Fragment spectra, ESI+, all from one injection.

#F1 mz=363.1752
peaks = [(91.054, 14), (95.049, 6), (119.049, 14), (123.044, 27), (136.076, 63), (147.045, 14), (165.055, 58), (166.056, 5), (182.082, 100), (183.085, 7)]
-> Candidate ion formulas, none certain: C19H27N2O3S+ 0.09. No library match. It comes off at 141 s.

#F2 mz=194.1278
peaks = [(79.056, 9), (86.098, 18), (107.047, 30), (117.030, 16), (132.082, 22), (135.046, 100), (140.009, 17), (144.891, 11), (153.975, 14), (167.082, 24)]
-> Low-mass fragments fit 86.098 C5H12N+. Possible markers: 86.098 (leucine or isoleucine immonium). No confident formula. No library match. It comes off at 146 s.

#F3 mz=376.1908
peaks = [(86.096, 39, "C5H12N+"), (87.102, 4), (113.033, 13, "C4H5N2O2+"), (132.064, 4), (132.101, 100, "C6H14NO2+"), (132.136, 4), (133.107, 9), (177.089, 3), (243.973, 3), (244.095, 5)]
-> Tentative composition C16H30N3O5S+. The call may need more than this one scan. (p = 0.66). It comes off at 149 s.
Candidates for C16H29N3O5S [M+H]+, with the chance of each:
- 0.08 CCC(C)C(NC(=O)C1CCCN1C(=O)C(N)CCS(C)=O)C(=O)O (in silico)
- 0.04 CC(C)CC(NC(=O)C1CCCN1C(=O)C(N)CCS(C)=O)C(=O)O (in silico)
- 0.88 other
